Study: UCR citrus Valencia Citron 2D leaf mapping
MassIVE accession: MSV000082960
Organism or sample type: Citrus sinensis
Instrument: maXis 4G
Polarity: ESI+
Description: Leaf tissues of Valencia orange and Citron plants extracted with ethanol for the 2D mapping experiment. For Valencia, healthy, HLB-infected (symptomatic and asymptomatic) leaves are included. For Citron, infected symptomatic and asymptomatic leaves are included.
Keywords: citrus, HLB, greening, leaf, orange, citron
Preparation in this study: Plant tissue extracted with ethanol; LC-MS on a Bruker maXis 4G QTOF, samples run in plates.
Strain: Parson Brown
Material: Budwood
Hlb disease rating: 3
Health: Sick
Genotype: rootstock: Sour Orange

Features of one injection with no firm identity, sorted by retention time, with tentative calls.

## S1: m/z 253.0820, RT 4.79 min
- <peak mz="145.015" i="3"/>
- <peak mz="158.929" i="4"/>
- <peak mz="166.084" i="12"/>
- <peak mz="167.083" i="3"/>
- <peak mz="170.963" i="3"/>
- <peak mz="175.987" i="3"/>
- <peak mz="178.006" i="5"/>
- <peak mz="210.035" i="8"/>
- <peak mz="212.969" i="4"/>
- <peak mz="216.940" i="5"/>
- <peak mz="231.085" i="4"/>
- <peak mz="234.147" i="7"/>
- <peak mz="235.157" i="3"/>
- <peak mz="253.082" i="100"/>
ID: Tentative composition C14H14NaO3+. Another ion of the same compound would help confirm this.

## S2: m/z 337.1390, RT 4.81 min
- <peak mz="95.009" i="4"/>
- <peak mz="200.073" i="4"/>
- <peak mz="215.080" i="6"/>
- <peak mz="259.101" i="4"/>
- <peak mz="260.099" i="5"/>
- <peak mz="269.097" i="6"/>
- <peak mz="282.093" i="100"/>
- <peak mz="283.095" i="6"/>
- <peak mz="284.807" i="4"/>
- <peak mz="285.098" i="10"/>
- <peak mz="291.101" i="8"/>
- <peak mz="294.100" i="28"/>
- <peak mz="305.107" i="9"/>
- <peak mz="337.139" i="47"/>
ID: Tentative composition C19H22NaO4+. Another ion of the same compound would help confirm this. Some main peaks are unassigned, so the spectrum may be mixed.

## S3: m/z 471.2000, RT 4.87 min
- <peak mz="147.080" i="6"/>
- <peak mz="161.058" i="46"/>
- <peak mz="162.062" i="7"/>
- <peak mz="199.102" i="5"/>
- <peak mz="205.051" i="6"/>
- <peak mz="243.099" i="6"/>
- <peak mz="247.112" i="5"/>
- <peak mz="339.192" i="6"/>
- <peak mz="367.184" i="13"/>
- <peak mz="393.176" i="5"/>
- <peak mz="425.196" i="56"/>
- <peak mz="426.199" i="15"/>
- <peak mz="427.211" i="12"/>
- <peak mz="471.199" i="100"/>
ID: [M+H]+ of C26H30O8; probably Limonin, CC1(C)OC2CC(=O)OCC23C1CC(=O)C1(C)C3CCC2(C)C(c3ccoc3)OC(=O)C3OC321 or a near isomer.
Chance of each structure for C26H30O8 [M+H]+: Limonin, CC1(C)OC2CC(=O)OCC23C1CC(=O)C1(C)C3CCC2(C)C(c3ccoc3)OC(=O)C3OC321 35% | CC1(C)OC2CC(=O)OCC23C1CC(=O)C1(C)C3CCC2(C)C(c3ccco3)OC(=O)C3OC321 9% | CC1(O)CC2CC(=O)OCC23C1CC(=O)C1(C)C3CCC2(C)C(c3ccoc3)OC(=O)C3OC321 6% | CC1(C)OC2CC(=O)OCC23C1C(=O)CC1(C)C3CCC2(C)C(c3ccoc3)OC(=O)C3OC321 4% | none of these 46%
Annotated peaks: m/z 471.199 precursor | m/z 427.211 C25H31O6+ | m/z 425.196 C25H29O6+ | m/z 367.184 C23H27O4+ | m/z 339.192 C22H27O3+ | m/z 247.112 C18H15O+ | m/z 243.099 C15H15O3+ | m/z 161.058 C10H9O2+ | m/z 147.080 C10H11O+

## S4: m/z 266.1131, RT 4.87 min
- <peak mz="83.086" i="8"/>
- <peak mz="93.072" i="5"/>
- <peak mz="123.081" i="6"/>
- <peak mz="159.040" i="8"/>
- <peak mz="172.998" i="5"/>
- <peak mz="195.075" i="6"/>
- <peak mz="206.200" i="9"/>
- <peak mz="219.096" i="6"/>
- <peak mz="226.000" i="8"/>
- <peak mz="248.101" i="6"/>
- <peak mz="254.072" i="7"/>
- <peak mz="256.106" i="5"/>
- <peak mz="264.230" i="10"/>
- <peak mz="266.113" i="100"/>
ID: Tentative composition C15H17NNaO2+. Another ion of the same compound would help confirm this.

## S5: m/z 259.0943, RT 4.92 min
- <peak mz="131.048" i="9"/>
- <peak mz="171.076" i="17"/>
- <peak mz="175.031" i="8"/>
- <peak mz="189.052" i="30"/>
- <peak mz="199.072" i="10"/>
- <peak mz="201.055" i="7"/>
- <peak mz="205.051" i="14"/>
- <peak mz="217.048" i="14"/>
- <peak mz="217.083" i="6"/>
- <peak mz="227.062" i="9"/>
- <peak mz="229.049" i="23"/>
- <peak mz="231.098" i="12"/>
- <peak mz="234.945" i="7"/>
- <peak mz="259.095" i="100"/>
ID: Ion formula C15H15O4+; adduct and structure open. A better scan would help confirm this.

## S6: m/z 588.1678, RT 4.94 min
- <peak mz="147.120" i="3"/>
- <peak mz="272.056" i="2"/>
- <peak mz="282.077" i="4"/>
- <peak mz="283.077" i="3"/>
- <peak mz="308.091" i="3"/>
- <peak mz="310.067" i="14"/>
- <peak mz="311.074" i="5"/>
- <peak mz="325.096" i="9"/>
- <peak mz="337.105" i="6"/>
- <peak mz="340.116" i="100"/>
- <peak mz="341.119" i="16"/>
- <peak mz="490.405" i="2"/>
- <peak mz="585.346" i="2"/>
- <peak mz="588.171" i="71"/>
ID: Likely formula C28H29NO13 ([M+H]+, ion C28H30NO13+).
Annotated peaks: m/z 588.171 precursor | m/z 340.116 C19H18NO5+ | m/z 337.105 C20H17O5+ | m/z 311.074 C14H15O8+ | m/z 310.067 C17H12NO5+

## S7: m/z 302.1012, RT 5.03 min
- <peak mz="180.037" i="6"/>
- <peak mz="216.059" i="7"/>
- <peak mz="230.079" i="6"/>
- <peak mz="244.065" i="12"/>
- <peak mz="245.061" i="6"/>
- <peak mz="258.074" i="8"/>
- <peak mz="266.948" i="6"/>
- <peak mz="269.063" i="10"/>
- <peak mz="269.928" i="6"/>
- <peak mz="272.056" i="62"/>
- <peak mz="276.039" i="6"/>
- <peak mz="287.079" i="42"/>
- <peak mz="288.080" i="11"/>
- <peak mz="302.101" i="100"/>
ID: Tentative composition C16H16NO5+.

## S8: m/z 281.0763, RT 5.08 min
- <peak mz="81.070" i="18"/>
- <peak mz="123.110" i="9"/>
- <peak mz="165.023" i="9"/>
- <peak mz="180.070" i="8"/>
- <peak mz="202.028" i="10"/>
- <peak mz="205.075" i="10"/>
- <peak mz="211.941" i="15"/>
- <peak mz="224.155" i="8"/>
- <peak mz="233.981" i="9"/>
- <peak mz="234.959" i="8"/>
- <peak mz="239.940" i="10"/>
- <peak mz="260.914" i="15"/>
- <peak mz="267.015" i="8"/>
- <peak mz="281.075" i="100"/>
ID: Ion formula C15H14NaO4+; adduct and structure open. Another ion of the same compound would help confirm this.

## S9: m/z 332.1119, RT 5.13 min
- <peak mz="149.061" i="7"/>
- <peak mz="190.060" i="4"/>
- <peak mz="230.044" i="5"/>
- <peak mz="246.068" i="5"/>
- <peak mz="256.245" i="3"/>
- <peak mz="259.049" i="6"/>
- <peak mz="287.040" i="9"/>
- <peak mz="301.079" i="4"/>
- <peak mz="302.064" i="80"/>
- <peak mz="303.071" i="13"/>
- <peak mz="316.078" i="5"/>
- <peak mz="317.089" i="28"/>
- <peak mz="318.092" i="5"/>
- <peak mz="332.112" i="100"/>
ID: [M+H]+ of C17H17NO6; a weak lead is Citibrasine, COc1c(OC)c(OC)c2c(c1O)c(=O)c1cccc(O)c1n2C or something close to it. Class: Quinolines and derivatives.
Chance of each structure for C17H17NO6 [M+H]+: Citibrasine, COc1c(OC)c(OC)c2c(c1O)c(=O)c1cccc(O)c1n2C 18% | none of these 82%
Annotated peaks: m/z 332.112 precursor | m/z 316.078 C16H14NO6+ | m/z 302.064 C15H12NO6+ | m/z 230.044 C12H8NO4+

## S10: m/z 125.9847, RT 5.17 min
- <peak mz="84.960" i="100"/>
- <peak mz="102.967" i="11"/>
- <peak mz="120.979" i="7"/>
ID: Likely calcium adduct ion: CaC3H4NO2+.

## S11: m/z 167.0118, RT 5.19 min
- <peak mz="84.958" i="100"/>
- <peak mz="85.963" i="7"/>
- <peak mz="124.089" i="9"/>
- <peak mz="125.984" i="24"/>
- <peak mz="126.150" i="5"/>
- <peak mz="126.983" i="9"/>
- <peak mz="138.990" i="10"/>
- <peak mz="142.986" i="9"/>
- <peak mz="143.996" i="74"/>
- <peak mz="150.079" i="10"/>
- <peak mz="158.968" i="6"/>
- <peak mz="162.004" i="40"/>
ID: Likely calcium adduct ion: CaC5H7N2O2+.

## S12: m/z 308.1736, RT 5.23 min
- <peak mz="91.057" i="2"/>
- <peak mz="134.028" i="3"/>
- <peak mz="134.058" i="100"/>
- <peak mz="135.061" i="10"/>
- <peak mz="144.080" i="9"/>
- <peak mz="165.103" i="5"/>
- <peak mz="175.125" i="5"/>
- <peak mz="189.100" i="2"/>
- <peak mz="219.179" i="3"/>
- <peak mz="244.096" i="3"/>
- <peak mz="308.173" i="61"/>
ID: Likely formula C19H21N3O ([M+H]+, ion C19H22N3O+). A better scan would help confirm this.
Chance of each structure for C19H21N3O [M+H]+: Evodiamide, CNc1ccccc1C(=O)N(C)CCc1c[nH]c2ccccc12 16% | none of these 84%
Annotated peaks: m/z 308.173 precursor | m/z 144.080 C10H10N+ | m/z 134.058 C8H8NO+

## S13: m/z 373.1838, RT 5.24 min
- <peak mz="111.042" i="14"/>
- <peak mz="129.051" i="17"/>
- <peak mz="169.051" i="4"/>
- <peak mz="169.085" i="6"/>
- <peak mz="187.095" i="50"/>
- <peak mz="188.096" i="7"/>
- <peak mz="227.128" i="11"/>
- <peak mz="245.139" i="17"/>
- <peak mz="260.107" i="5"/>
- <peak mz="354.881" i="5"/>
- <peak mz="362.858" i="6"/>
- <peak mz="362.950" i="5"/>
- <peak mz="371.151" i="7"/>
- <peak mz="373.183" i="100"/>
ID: Ion formula C18H29O8+; adduct and structure open. A better scan would help confirm this.

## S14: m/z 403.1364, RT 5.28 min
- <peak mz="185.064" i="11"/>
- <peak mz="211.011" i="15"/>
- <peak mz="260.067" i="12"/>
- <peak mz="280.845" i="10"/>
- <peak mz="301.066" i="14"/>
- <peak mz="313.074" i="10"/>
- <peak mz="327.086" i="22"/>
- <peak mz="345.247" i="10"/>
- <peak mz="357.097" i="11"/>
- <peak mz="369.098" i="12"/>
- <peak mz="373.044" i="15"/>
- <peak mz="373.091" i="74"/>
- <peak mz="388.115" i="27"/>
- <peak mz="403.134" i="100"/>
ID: Tentative composition C21H23O8+.

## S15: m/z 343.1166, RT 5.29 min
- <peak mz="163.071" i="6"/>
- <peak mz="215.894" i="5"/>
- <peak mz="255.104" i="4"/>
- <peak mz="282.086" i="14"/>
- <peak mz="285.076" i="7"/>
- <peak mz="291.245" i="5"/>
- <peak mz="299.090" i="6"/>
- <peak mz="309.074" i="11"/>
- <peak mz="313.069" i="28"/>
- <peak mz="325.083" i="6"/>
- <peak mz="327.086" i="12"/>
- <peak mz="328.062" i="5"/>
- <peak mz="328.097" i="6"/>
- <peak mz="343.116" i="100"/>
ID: Likely formula C19H18O6 ([M+H]+, ion C19H19O6+).
Annotated peaks: m/z 343.116 precursor | m/z 327.086 C18H15O6+ | m/z 313.069 C17H13O6+ | m/z 309.074 C18H13O5+ | m/z 299.090 C17H15O5+ | m/z 285.076 C16H13O5+
